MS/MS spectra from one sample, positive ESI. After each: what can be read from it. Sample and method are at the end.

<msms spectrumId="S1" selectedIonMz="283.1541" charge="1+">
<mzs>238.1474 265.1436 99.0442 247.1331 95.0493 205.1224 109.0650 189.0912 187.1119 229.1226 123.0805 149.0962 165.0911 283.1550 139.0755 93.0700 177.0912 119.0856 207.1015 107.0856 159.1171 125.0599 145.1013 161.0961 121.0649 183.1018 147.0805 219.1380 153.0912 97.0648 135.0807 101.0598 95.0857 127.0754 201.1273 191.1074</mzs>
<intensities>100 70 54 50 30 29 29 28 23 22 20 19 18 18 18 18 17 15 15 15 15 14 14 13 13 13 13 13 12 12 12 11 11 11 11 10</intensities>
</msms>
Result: Ion C15H23O5+, likely [M+H]+ of C15H22O5; structure open. (p = 0.76). tR 215 s.
Fragment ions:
  93.0700 C7H9+ loss of C8H14O5
  95.0493 C6H7O+ loss of C9H16O4
  95.0857 C7H11+ loss of C8H12O5
  97.0648 C6H9O+ loss of C9H14O4
  99.0442 C5H7O2+ loss of C10H16O3
  101.0598 C5H9O2+ loss of C10H14O3
  107.0856 C8H11+ loss of C7H12O5
  109.0650 C7H9O+ loss of C8H14O4
  119.0856 C9H11+ loss of C6H12O5
  121.0649 C8H9O+ loss of C7H14O4
  125.0599 C7H9O2+ loss of C8H14O3
  127.0754 C7H11O2+ loss of C8H12O3
  135.0807 C9H11O+ loss of C6H12O4
  139.0755 C8H11O2+ loss of C7H12O3
  145.1013 C11H13+ loss of C4H10O5
  147.0805 C10H11O+ loss of C5H12O4
  149.0962 C10H13O+ loss of C5H10O4
  153.0912 C9H13O2+ loss of C6H10O3
  159.1171 C12H15+ loss of C3H8O5
  161.0961 C11H13O+ loss of C4H10O4
  165.0911 C10H13O2+ loss of C5H10O3
  177.0912 C11H13O2+ loss of C4H10O3
  183.1018 C10H15O3+ loss of C5H8O2
  187.1119 C13H15O+ loss of C2H8O4
  189.0912 C12H13O2+ loss of C3H10O3
  191.1074 C12H15O2+ loss of C3H8O3
  201.1273 C14H17O+ loss of CH6O4
  205.1224 C13H17O2+ loss of C2H6O3
  207.1015 C12H15O3+ loss of C3H8O2
  219.1380 C14H19O2+ loss of CH2O2 + H2O
  229.1226 C15H17O2+ loss of 3 H2O
  247.1331 C15H19O3+ loss of 2 H2O
  265.1436 C15H21O4+ loss of H2O
  283.1550 C15H23O5+ precursor
Ranked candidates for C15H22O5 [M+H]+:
  artemisinin, CC1CCC2C(C)C(=O)OC3OC4(C)CCC1C32OO4, p=0.23
  CCC1C(=O)OC2OC3(C)CCC4CCCC1C42OO3, p=0.07
  CC1COC2OC3(C)CCC4C(C)C(=O)CC1C24OO3, p=0.06
  CC1CCC2CC(=O)OC3(C)OC4(C)CCC1C23OO4, p=0.06
  CC12CC3OC4CCC(=O)OC4CC3OC1CCCO2, p=0.05
  other, p=0.53

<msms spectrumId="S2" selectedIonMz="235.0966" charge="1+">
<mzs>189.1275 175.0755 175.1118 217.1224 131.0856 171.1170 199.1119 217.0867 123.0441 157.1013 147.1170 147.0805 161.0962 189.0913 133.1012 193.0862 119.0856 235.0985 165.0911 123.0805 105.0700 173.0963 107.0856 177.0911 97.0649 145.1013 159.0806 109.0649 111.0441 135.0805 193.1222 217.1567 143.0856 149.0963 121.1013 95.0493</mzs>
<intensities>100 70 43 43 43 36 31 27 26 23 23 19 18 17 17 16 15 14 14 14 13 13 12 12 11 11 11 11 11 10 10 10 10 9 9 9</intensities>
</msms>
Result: Ion formula C13H15O4+; adduct and structure open. (p = 0.99). tR 334 s.
Fragment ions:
  95.0493 C6H7O+ loss of C7H8O3
  97.0649 C6H9O+ loss of C7H6O3
  105.0700 C8H9+ loss of C5H6O4
  107.0856 C8H11+ loss of C5H4O4
  109.0649 C7H9O+ loss of C6H6O3
  111.0441 C6H7O2+ loss of C7H8O2
  119.0856 C9H11+ loss of C4H4O4
  123.0441 C7H7O2+ loss of C6H8O2
  131.0856 C10H11+ loss of C3H4O4
  135.0805 C9H11O+ loss of C4H4O3
  143.0856 C11H11+ loss of C2H4O4
  145.1013 C11H13+ loss of C2H2O4
  147.0805 C10H11O+ loss of C3H4O3
  147.1170 C11H15+ loss of C2O4
  149.0963 C10H13O+ loss of C3H2O3
  157.1013 C12H13+ loss of CH2O4
  159.0806 C11H11O+ loss of C2H4O3
  161.0962 C11H13O+ loss of C2H2O3
  165.0911 C10H13O2+ loss of C3H2O2
  173.0963 C12H13O+ loss of CH2O3
  175.0755 C11H11O2+ loss of C2H4O2
  177.0911 C11H13O2+ loss of C2H2O2
  189.0913 C12H13O2+ loss of CH2O2
  193.0862 C11H13O3+ loss of C2H2O
  217.0867 C13H13O3+ loss of H2O
  235.0985 C13H15O4+ precursor

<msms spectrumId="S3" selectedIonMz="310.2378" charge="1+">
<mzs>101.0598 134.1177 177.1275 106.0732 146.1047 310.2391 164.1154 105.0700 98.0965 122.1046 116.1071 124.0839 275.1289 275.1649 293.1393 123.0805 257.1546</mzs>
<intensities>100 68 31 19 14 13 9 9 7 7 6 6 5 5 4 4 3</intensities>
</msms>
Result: Ion C18H32NO3+, likely [M+H]+ of C18H31NO3; structure open. (p = 0.73). tR 379 s.
Fragment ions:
  98.0965 C6H12N+
  101.0598 C5H9O2+
  105.0700 C8H9+
  116.1071 C6H14NO+ loss of C12H18O2
  134.1177 C6H16NO2+ loss of C12H16O
  177.1275 C12H17O+ loss of C6H15NO2
  310.2391 C18H32NO3+ precursor
Ranked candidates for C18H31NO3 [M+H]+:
  CCC(C)(C)c1ccc(O)c(CN(CC(C)O)CC(C)O)c1, p=0.13
  other, p=0.87

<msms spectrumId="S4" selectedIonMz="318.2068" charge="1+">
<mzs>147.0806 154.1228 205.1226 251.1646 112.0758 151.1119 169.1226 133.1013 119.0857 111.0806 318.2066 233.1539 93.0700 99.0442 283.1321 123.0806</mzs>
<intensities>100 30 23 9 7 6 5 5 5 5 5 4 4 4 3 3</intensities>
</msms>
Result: Best ion formula, uncertain: C19H28NO3+. This ion alone may not settle the call. (p = 0.83). tR 393 s.
Fragment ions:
  111.0806 C7H11O+
  112.0758 C6H10NO+
  119.0857 C9H11+ loss of C10H17NO3
  147.0806 C10H11O+ loss of C9H17NO2
  151.1119 C10H15O+ loss of C9H13NO2
  154.1228 C9H16NO+ loss of C10H12O2
  169.1226 C10H17O2+ loss of C9H11NO
  205.1226 C13H17O2+ loss of C6H11NO
  251.1646 C15H23O3+ loss of C4H5N
  318.2066 C19H28NO3+ precursor

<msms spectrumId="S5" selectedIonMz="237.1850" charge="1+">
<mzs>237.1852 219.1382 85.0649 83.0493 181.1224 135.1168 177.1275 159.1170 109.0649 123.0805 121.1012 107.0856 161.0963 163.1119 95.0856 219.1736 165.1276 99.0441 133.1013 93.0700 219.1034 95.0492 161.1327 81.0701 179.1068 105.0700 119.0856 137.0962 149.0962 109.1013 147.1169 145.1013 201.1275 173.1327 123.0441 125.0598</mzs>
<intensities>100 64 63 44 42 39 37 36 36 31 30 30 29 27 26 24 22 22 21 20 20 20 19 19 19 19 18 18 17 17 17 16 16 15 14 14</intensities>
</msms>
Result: Ion C15H25O2+, likely [M+H]+ of C15H24O2; structure open. (p = 0.97). tR 403 s.
Fragment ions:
  81.0701 C6H9+ loss of C9H16O2
  83.0493 C5H7O+ loss of C10H18O
  85.0649 C5H9O+ loss of C10H16O
  93.0700 C7H9+ loss of C8H16O2
  95.0492 C6H7O+ loss of C9H18O
  95.0856 C7H11+ loss of C8H14O2
  99.0441 C5H7O2+ loss of C10H18
  105.0700 C8H9+ loss of C7H16O2
  107.0856 C8H11+ loss of C7H14O2
  109.0649 C7H9O+ loss of C8H16O
  109.1013 C8H13+ loss of C7H12O2
  119.0856 C9H11+ loss of C6H14O2
  123.0441 C7H7O2+ loss of C8H18
  125.0598 C7H9O2+ loss of C8H16
  135.1168 C10H15+ loss of C5H10O2
  137.0962 C9H13O+ loss of C6H12O
  147.1169 C11H15+ loss of C4H10O2
  149.0962 C10H13O+ loss of C5H12O
  159.1170 C12H15+ loss of C3H10O2
  161.1327 C12H17+ loss of C3H8O2
  163.1119 C11H15O+ loss of C4H10O
  165.1276 C11H17O+ loss of C4H8O
  173.1327 C13H17+ loss of C2H8O2
  177.1275 C12H17O+ loss of C3H8O
  179.1068 C11H15O2+ loss of C4H10
  181.1224 C11H17O2+ loss of C4H8
  219.1736 C15H23O+ loss of H2O
  237.1852 C15H25O2+ precursor

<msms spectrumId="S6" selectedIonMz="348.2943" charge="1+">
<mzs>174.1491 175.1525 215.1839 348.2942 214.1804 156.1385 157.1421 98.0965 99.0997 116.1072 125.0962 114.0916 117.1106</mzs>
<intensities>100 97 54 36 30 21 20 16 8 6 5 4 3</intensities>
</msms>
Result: Best ion formula, uncertain: C18H39N2O4+. What was isolated is the M+1 isotope of that ion. tR 419 s.

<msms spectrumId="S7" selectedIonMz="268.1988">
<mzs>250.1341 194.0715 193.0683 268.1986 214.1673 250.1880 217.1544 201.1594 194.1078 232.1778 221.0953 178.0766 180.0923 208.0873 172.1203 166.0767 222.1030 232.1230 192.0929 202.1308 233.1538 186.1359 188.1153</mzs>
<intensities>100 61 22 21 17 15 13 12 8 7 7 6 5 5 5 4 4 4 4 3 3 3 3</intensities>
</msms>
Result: Best ion formula, uncertain: C16H27O3+. What was isolated is the M+1 isotope of that ion. tR 451 s.

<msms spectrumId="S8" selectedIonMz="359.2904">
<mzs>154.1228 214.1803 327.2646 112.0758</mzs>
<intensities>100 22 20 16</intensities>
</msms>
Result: Best ion formula, uncertain: C19H39N2O4+. This ion alone may not settle the call. (p = 0.63). tR 476 s.
Fragment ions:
  112.0758 C6H10NO+
  154.1228 C9H16NO+
  214.1803 C12H24NO2+ loss of C7H15NO2
  327.2646 C18H35N2O3+ loss of CH4O

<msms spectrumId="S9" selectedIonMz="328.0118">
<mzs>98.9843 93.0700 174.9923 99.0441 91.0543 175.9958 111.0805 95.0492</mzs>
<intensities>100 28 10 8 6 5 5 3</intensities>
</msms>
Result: Best ion formula, uncertain: C9H19Cl3O4P+. What was isolated is the M+1 isotope of that ion. (p = 0.77). tR 567 s.

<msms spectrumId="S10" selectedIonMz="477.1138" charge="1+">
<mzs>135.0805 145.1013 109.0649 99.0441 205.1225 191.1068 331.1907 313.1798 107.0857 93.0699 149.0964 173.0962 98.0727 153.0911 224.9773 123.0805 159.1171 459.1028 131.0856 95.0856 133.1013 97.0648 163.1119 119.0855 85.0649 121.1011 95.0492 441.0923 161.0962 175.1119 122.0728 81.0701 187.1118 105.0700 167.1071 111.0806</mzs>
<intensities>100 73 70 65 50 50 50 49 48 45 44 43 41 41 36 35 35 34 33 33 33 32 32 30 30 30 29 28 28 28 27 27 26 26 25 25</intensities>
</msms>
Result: Tentative formulas, best first: C21H21N2O11+ (score 0.73, explains 85%). Top candidate: [M+H]+ of C21H20N2O11. Assuming C21H21N2O11+: peaks explained: 459.1028 C21H19N2O10+, 441.0923 C21H17N2O9+, 205.1225 C13H17O2+, 191.1068 C12H15O2+, 187.1118 C13H15O+, 175.1119 C12H15O+, 173.0962 C12H13O+, 167.1071 C10H15O2+, 163.1119 C11H15O+, 161.0962 C11H13O+, 159.1171 C12H15+, 153.0911 C9H13O2+, 149.0964 C10H13O+, 145.1013 C11H13+, 135.0805 C9H11O+, 131.0856 C10H11+, 119.0855 C9H11+, 111.0806 C7H11O+, 109.0649 C7H9O+, 107.0857 C8H11+, 105.0700 C8H9+, 99.0441 C5H7O2+, 97.0648 C6H9O+, 95.0856 C7H11+, 95.0492 C6H7O+, 93.0699 C7H9+, 85.0649 C5H9O+, 81.0701 C6H9+. Losses from the precursor: H2O to 459.1028, 2 H2O to 441.0923. tR 577 s.

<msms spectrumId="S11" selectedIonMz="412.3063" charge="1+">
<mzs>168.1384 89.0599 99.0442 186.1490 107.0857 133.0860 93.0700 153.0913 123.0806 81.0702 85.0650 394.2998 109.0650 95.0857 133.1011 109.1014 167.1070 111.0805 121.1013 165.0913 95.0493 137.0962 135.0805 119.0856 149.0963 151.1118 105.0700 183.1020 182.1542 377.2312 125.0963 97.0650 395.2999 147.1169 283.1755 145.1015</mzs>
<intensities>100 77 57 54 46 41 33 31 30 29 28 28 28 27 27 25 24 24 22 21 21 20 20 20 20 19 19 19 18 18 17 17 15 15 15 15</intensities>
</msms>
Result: Ion C23H42NO5+, likely [M+H]+ of C23H41NO5; structure open. (p = 0.89). tR 582 s.
Fragment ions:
  81.0702 C6H9+
  85.0650 C5H9O+
  93.0700 C7H9+
  95.0493 C6H7O+
  95.0857 C7H11+
  97.0650 C6H9O+
  99.0442 C5H7O2+
  105.0700 C8H9+
  107.0857 C8H11+
  109.0650 C7H9O+
  109.1014 C8H13+
  111.0805 C7H11O+
  119.0856 C9H11+
  125.0963 C8H13O+
  135.0805 C9H11O+
  137.0962 C9H13O+
  145.1015 C11H13+
  147.1169 C11H15+
  149.0963 C10H13O+
  151.1118 C10H15O+
  153.0913 C9H13O2+
  165.0913 C10H13O2+
  167.1070 C10H15O2+
  168.1384 C10H18NO+
  182.1542 C11H20NO+
  183.1020 C10H15O3+
  186.1490 C10H20NO2+

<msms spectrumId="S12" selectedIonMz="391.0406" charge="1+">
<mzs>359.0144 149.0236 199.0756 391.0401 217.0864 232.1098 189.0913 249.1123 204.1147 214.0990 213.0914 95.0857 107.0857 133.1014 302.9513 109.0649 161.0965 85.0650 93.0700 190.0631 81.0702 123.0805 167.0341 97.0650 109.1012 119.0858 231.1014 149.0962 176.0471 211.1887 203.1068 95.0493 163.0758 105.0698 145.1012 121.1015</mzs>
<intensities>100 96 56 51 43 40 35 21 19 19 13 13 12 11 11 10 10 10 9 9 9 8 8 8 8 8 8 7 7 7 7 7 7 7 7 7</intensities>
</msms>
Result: Losses from the precursor: CH4O to 359.0144. Low-mass fragments fit 149.0962 C10H13O+, 145.1012 C11H13+, 119.0858 C9H11+, 109.1012 C8H13+, 109.0649 C7H9O+, 107.0857 C8H11+, 105.0698 C8H9+, 97.0650 C6H9O+, 95.0857 C7H11+, 95.0493 C6H7O+, 93.0700 C7H9+, 85.0650 C5H9O+, 81.0702 C6H9+. tR 620 s.

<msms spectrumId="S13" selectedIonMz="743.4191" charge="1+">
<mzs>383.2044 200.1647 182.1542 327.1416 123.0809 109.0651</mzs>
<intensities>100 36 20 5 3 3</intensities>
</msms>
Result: [2M+Na]+ of C18H32O7; probably Tributyl citrate, CCCCOC(=O)CC(O)(CC(=O)OCCCC)C(=O)OCCCC or a near isomer. This ion alone may not settle the call. (p = 0.75). tR 639 s.
Fragment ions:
  327.1416 C14H24NaO7+
  383.2044 C18H32NaO7+

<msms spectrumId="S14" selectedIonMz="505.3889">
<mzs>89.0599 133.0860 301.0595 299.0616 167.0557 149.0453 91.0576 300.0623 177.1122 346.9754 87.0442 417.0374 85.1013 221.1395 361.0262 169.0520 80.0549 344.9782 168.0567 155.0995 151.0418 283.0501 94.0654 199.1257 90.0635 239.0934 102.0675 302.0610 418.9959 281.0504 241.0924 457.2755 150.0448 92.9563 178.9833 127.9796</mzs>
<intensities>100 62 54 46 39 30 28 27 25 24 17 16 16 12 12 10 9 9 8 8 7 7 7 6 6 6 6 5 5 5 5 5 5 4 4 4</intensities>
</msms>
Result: Low-mass fragments fit 94.0654 C6H8N+, 89.0599 C4H9O2+, 87.0442 C4H7O2+, 85.1013 C6H13+. tR 757 s.

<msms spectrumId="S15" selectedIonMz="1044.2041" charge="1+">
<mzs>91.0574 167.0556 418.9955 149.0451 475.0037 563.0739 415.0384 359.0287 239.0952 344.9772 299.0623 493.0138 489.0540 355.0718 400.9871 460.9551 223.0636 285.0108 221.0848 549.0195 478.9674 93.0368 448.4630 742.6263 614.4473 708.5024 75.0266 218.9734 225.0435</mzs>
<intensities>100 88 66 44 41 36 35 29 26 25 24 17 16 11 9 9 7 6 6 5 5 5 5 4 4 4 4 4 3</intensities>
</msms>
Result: Likely siloxane background ion. (p = 0.95). tR 765 s.

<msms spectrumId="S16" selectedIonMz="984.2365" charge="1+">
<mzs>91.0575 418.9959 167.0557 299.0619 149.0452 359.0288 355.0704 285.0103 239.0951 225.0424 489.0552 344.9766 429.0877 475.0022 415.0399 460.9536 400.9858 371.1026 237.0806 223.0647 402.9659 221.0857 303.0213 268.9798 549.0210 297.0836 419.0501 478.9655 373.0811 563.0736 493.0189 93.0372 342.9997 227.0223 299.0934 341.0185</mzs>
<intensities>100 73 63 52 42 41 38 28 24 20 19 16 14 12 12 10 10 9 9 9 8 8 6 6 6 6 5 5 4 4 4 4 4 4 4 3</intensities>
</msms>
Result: Likely siloxane background ion. (p = 0.95). tR 768 s.

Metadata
Source given for the study: environmental samples
Instrument: Q Exactive
Study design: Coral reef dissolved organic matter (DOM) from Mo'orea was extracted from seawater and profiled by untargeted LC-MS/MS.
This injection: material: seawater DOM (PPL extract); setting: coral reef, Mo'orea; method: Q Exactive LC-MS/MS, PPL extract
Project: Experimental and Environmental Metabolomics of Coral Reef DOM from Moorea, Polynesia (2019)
